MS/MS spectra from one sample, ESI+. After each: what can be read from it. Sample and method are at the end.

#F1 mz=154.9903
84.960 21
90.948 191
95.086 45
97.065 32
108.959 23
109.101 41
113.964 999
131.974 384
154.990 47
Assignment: Probably not a sample metabolite as such: iron adduct ion, FeC4H7N2O+. (p = 0.92). tR 6.3 min.

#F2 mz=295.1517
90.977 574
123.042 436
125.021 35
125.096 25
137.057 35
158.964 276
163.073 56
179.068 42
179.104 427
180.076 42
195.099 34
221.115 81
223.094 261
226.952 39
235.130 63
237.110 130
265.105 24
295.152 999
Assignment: Tentative composition C14H24NaO5+. Another ion of the same compound would help confirm this. (p = 0.75). tR 6.4 min.
Annotated peaks: 123.042 C5H8NaO2+; 125.021 C4H6NaO3+; 125.096 C8H13O+; 137.057 C6H10NaO2+; 163.073 C8H12NaO2+; 179.068 C8H12NaO3+; 179.104 C9H16NaO2+; 195.099 C9H16NaO3+; 221.115 C11H18NaO3+; 223.094 C10H16NaO4+; 235.130 C12H20NaO3+; 237.110 C11H18NaO4+; 265.105 C12H18NaO5+; 295.152 C14H24NaO5+ (precursor)

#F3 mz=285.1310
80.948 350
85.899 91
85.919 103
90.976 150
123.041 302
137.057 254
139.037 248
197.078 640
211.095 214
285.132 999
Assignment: Tentative composition C12H22NaO6+. (p = 0.83). tR 6.5 min.
Annotated peaks: 123.041 C5H8NaO2+; 137.057 C6H10NaO2+; 139.037 C5H8NaO3+; 197.078 C8H14NaO4+; 211.095 C9H16NaO4+; 285.132 C12H22NaO6+ (precursor)

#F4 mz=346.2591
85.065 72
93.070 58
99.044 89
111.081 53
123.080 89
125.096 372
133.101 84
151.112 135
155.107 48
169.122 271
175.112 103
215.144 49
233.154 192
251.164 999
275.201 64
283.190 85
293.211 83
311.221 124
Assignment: C18H36NO5+; most likely C18H32O5 as [M+NH4]+. No structure assigned. (p = 0.83). tR 6.6 min.
Annotated peaks: 85.065 C5H9O+; 93.070 C7H9+; 99.044 C5H7O2+; 111.081 C7H11O+; 123.080 C8H11O+; 125.096 C8H13O+; 133.101 C10H13+; 151.112 C10H15O+; 155.107 C9H15O2+; 169.122 C10H17O2+; 175.112 C12H15O+; 215.144 C15H19O+; 233.154 C15H21O2+; 251.164 C15H23O3+; 275.201 C18H27O2+; 283.190 C16H27O4+; 293.211 C18H29O3+; 311.221 C18H31O4+

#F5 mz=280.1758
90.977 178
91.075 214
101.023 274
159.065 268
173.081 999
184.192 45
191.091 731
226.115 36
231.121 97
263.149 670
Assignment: C12H26NO6+; most likely C12H22O6 as [M+NH4]+. No structure assigned. (p = 0.98). tR 6.7 min.
Candidates for C12H22O6 [M+NH4]+, with the chance of each: bis(2-methoxypropyl) butanedioate, COC(C)COC(=O)CCC(=O)OCC(C)OC: 0.15; bis(3-methoxypropyl) butanedioate, COCCCOC(=O)CCC(=O)OCCCOC (in silico): 0.13; bis(2-methoxypropyl) 2-methylpropanedioate, COC(C)COC(=O)C(C)C(=O)OCC(C)OC: 0.03; bis(1-methoxypropan-2-yl) butanedioate, COCC(C)OC(=O)CCC(=O)OC(C)COC (in silico): 0.03; something else: 0.66
Annotated peaks: 91.075 C4H11O2+; 101.023 C4H5O3+; 191.091 C8H15O5+; 263.149 C12H23O6+

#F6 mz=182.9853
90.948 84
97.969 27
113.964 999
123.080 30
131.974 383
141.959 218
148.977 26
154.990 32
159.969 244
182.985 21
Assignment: Reads as inorganic or metal-containing ion. (p = 0.80). tR 6.8 min.

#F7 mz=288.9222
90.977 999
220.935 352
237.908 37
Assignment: Reads as inorganic or metal-containing ion. (p = 0.80). tR 6.8 min.

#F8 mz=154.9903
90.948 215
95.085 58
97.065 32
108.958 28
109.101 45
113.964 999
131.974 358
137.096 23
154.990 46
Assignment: Probably not a sample metabolite as such: iron adduct ion, FeC4H7N2O+. (p = 0.92). tR 6.9 min.

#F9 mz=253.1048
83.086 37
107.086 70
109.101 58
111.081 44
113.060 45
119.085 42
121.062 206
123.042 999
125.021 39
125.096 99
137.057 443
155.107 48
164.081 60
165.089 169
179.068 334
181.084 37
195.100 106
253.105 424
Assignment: C11H18NaO5+; most likely C11H18O5 as [M+Na]+. No structure assigned. (p = 0.83). tR 6.9 min.
Annotated peaks: 107.086 C8H11+; 109.101 C8H13+; 111.081 C7H11O+; 113.060 C6H9O2+; 119.085 C9H11+; 121.062 C6H10NaO+; 123.042 C5H8NaO2+; 125.096 C8H13O+; 137.057 C6H10NaO2+; 155.107 C9H15O2+; 165.089 C8H14NaO2+; 179.068 C8H12NaO3+; 195.100 C9H16NaO3+; 253.105 C11H18NaO5+ (precursor)

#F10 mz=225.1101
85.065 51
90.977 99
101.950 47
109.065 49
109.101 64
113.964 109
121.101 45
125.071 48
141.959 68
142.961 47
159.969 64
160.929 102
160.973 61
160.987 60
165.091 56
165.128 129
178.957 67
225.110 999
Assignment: Tentative composition C10H18NaO4+. This scan alone may not settle the call. tR 7.1 min.

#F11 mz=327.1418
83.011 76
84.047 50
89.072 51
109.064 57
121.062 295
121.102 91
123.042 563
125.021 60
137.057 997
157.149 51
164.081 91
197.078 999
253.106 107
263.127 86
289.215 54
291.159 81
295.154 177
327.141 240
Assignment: C14H24NaO7+; most likely C14H24O7 as [M+Na]+. No structure assigned. (p = 0.84). tR 7.3 min.
Annotated peaks: 83.011 C2H4NaO2+; 109.064 C7H9O+; 121.062 C6H10NaO+; 123.042 C5H8NaO2+; 125.021 C4H6NaO3+; 137.057 C6H10NaO2+; 197.078 C8H14NaO4+; 253.106 C11H18NaO5+; 327.141 C14H24NaO7+ (precursor)

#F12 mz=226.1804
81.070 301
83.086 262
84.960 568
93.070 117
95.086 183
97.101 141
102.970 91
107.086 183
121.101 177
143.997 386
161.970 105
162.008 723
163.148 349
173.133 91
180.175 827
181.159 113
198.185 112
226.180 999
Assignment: Tentative composition C13H24NO2+. (p = 0.80). tR 7.4 min.
Annotated peaks: 81.070 C6H9+; 83.086 C6H11+; 93.070 C7H9+; 95.086 C7H11+; 97.101 C7H13+; 107.086 C8H11+; 121.101 C9H13+; 163.148 C12H19+; 173.133 C13H17+; 180.175 C12H22N+; 181.159 C12H21O+; 198.185 C12H24NO+; 226.180 C13H24NO2+ (precursor)

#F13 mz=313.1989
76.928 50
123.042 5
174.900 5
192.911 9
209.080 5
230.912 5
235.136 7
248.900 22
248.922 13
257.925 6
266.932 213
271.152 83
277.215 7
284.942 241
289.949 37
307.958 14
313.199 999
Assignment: Tentative composition C15H30NaO5+. Another ion of the same compound would help confirm this. tR 7.4 min.

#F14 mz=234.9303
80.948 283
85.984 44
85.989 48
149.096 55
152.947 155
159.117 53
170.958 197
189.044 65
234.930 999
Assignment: Reads as inorganic or metal-containing ion. (p = 0.65). tR 7.4 min.

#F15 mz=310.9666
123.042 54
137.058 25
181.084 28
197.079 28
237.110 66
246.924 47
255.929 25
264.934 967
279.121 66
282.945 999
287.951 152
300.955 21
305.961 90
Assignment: Reads as inorganic or metal-containing ion. (p = 0.80). tR 7.4 min.

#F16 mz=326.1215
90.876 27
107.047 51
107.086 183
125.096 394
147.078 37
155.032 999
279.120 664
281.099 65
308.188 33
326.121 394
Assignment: C13H21NNaO7+; most likely C13H21NO7 as [M+Na]+. No structure assigned. (p = 0.85). tR 7.5 min.
Annotated peaks: 107.047 C5H8NaO+; 107.086 C8H11+; 125.096 C8H13O+; 155.032 C5H8NaO4+; 281.099 C12H18NaO6+; 326.121 C13H21NNaO7+ (precursor)

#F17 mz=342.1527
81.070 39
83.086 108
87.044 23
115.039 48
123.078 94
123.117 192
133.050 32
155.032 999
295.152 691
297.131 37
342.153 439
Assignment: Tentative formulas, best first: C14H25NNaO7+ (score 0.56, explains 97%). The first would be C14H25NO7 as [M+Na]+. Assuming C14H25NNaO7+: main product ions: 155.032 C5H8NaO4+, 123.117 C9H15+, 123.078 C6H12NaO+, 115.039 C5H7O3+, 83.086 C6H11+. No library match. tR 7.5 min.

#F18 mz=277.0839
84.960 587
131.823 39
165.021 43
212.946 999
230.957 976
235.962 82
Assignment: Ion formula C13H18KO4+; adduct and structure open. Another ion of the same compound would help confirm this. Much of the strong signal is not assigned to this ion. tR 7.6 min.

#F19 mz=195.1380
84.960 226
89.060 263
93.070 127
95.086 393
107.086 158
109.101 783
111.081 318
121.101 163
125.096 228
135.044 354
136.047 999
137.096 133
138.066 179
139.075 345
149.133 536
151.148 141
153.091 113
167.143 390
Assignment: Ion formula C12H19O2+; adduct and structure open. (p = 1.00). tR 8.5 min.
Annotated peaks: 93.070 C7H9+; 95.086 C7H11+; 107.086 C8H11+; 109.101 C8H13+; 111.081 C7H11O+; 121.101 C9H13+; 125.096 C8H13O+; 137.096 C9H13O+; 139.075 C8H11O2+; 149.133 C11H17+; 151.148 C11H19+; 153.091 C9H13O2+; 167.143 C11H19O+

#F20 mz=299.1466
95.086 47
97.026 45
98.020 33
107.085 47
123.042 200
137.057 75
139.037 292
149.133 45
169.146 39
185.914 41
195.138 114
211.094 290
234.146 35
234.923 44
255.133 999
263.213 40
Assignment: Tentative composition C13H24NaO6+. Another ion of the same compound would help confirm this. tR 8.5 min.

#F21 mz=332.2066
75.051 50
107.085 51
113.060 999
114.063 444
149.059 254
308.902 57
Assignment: Tentative composition C16H30NO6+. (p = 0.70). tR 8.6 min.
Candidates for C16H26O6 [M+NH4]+, with the chance of each: C=C(C)C(=O)OCCOCCCCOCCOC(=O)C(=C)C: 0.38; something else: 0.62
Annotated peaks: 107.085 C8H11+; 113.060 C6H9O2+; 149.059 C9H9O2+

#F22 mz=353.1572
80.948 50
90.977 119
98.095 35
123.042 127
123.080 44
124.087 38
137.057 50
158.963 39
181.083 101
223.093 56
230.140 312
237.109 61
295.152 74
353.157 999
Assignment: Tentative composition C16H26NaO7+. Another ion of the same compound would help confirm this. tR 8.7 min.

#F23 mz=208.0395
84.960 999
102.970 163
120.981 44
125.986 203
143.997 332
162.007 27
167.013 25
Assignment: Probably not a sample metabolite as such: calcium adduct ion, CaC7H10N3O2+. (p = 0.80). tR 8.8 min.

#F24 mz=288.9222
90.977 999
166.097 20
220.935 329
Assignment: Reads as inorganic or metal-containing ion. (p = 0.80). tR 9.2 min.

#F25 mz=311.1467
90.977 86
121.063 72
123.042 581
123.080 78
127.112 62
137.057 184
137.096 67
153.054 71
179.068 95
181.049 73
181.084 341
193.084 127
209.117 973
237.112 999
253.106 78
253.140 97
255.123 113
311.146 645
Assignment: Tentative composition C14H24NaO6+. (p = 0.61). tR 9.3 min.
Annotated peaks: 121.063 C6H10NaO+; 123.042 C5H8NaO2+; 123.080 C8H11O+; 127.112 C8H15O+; 137.057 C6H10NaO2+; 137.096 C9H13O+; 179.068 C8H12NaO3+; 181.084 C8H14NaO3+; 193.084 C9H14NaO3+; 209.117 C12H17O3+; 237.112 C13H17O4+; 253.106 C11H18NaO5+; 253.140 C12H22NaO4+; 255.123 C13H19O5+; 311.146 C14H24NaO6+ (precursor)

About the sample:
Mass spectrometer: Q Exactive
This injection: run type: blank
Data set: DOM - Patagonia Fjord
